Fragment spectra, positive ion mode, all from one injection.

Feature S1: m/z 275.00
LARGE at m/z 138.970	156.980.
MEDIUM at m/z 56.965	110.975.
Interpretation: Likely inorganic or metal-containing ion. Retention 109 s.

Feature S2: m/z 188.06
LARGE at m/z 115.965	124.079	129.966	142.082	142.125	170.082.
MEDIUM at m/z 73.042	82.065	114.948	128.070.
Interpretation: Likely inorganic or metal-containing ion. This scan alone may not settle the call. Retention 107 s.

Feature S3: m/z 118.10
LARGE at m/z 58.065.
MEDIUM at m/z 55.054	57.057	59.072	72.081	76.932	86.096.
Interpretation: Not annotated. Retention 110 s.

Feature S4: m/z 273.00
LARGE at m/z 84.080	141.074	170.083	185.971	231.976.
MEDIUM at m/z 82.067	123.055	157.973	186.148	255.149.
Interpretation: Likely inorganic or metal-containing ion. This scan alone may not settle the call. Retention 106 s.

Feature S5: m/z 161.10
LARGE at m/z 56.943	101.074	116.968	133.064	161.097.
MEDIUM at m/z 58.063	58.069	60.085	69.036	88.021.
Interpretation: Likely inorganic or metal-containing ion. This scan alone may not settle the call. Retention 108 s.

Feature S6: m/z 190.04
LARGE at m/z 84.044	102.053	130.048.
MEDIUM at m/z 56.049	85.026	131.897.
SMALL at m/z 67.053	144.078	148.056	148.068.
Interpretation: Likely inorganic or metal-containing ion. This scan alone may not settle the call. Retention 107 s.

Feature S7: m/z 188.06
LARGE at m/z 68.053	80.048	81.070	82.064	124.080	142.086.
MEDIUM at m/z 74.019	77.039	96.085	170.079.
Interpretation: Likely inorganic or metal-containing ion. This scan alone may not settle the call. Retention 109 s.

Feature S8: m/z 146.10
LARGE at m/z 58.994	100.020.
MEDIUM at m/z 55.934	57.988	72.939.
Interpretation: Likely inorganic or metal-containing ion. This scan alone may not settle the call. Retention 110 s.

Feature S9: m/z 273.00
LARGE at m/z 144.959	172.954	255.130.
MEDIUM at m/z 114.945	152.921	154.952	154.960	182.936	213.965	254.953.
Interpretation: Likely inorganic or metal-containing ion. This scan alone may not settle the call. Retention 109 s.

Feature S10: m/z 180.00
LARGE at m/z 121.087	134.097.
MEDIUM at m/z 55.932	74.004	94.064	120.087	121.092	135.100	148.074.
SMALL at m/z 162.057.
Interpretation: Likely inorganic or metal-containing ion. This scan alone may not settle the call. Retention 108 s.

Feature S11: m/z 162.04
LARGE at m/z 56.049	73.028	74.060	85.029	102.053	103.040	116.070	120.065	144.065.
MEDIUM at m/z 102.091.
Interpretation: Small ions: 85.029 C4H5O2+, 74.060 C3H8NO+, 73.028 C3H5O2+, 56.049 C3H6N+. Retention 109 s.

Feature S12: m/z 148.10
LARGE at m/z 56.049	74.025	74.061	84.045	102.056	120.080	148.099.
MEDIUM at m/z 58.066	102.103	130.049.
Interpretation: Likely inorganic or metal-containing ion. This scan alone may not settle the call. Retention 110 s.

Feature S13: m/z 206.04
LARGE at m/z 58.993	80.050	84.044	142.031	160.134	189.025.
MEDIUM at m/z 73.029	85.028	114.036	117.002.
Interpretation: Likely inorganic or metal-containing ion. This scan alone may not settle the call. Retention 107 s.

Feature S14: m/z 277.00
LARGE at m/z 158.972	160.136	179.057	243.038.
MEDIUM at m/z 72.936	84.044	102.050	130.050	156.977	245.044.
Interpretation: Likely inorganic or metal-containing ion. This scan alone may not settle the call. Retention 108 s.

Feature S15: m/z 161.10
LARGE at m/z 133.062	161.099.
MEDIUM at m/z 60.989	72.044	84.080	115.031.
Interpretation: Likely inorganic or metal-containing ion. This scan alone may not settle the call. Retention 110 s.

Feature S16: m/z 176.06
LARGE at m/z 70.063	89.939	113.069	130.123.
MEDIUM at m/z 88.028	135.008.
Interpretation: Likely inorganic or metal-containing ion. This scan alone may not settle the call. Retention 107 s.

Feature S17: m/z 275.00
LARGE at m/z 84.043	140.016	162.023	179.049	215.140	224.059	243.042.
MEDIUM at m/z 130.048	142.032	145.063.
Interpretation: Likely inorganic or metal-containing ion. This scan alone may not settle the call. Retention 106 s.

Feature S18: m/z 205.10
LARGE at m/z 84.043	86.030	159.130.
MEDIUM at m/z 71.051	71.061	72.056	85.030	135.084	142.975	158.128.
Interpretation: Likely inorganic or metal-containing ion. This scan alone may not settle the call. Retention 108 s.

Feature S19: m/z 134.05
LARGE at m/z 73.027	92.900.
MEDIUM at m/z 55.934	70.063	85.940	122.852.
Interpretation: Likely inorganic or metal-containing ion. This scan alone may not settle the call. Retention 110 s.

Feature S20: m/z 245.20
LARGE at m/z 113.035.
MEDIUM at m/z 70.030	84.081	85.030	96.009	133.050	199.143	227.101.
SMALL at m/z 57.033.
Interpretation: Likely inorganic or metal-containing ion. This scan alone may not settle the call. Retention 108 s.

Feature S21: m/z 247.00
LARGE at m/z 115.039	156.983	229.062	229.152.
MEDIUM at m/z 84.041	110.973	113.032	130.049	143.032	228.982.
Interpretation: Likely inorganic or metal-containing ion. This scan alone may not settle the call. Retention 109 s.

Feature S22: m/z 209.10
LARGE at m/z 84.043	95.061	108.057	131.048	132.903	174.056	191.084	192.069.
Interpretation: Likely inorganic or metal-containing ion. This scan alone may not settle the call. Retention 106 s.

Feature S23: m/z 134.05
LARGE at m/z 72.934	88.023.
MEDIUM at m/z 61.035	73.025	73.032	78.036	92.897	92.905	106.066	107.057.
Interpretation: Likely inorganic or metal-containing ion. This scan alone may not settle the call. Retention 107 s.

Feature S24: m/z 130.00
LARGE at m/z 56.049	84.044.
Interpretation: Likely inorganic or metal-containing ion. This scan alone may not settle the call. Retention 108 s.

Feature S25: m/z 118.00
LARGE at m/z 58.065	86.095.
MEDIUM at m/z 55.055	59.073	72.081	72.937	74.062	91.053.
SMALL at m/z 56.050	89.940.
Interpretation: Likely inorganic or metal-containing ion. This scan alone may not settle the call. Retention 108 s.

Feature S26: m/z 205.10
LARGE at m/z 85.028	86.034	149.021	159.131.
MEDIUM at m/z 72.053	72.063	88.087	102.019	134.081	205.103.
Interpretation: Likely inorganic or metal-containing ion. This scan alone may not settle the call. Retention 105 s.

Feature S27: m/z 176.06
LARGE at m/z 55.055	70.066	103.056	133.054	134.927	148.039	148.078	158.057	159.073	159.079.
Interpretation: Likely inorganic or metal-containing ion. This scan alone may not settle the call. Retention 109 s.

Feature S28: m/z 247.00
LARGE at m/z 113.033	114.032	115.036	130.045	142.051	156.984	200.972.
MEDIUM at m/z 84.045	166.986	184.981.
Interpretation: Likely inorganic or metal-containing ion. This scan alone may not settle the call. Retention 106 s.

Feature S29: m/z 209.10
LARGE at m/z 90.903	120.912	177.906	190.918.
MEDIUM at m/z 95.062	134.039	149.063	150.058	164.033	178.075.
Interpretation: Likely inorganic or metal-containing ion. This scan alone may not settle the call. Retention 108 s.

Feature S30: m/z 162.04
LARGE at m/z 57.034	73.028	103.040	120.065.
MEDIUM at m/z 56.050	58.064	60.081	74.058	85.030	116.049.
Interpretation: Small ions: 56.050 C3H6N+. Retention 106 s.

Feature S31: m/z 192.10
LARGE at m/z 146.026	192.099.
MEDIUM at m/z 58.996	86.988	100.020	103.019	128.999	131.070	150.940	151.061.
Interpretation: Likely inorganic or metal-containing ion. This scan alone may not settle the call. Retention 110 s.

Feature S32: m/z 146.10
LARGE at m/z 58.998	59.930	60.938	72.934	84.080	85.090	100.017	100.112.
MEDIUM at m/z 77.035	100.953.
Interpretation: Likely inorganic or metal-containing ion. This scan alone may not settle the call. Retention 107 s.

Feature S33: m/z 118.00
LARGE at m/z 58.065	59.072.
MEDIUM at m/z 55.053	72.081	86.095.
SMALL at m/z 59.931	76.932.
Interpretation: Likely inorganic or metal-containing ion. This scan alone may not settle the call. Retention 110 s.

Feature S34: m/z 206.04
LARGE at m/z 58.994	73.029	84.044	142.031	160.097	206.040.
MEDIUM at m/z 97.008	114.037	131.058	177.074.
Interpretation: Likely inorganic or metal-containing ion. This scan alone may not settle the call. Retention 109 s.

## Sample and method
Species: Mus musculus
Instrument: ABI Sciex 5600 TripleTOF
Material: serum
Treatment: none (chow diet)
Genotype: wild type
Sample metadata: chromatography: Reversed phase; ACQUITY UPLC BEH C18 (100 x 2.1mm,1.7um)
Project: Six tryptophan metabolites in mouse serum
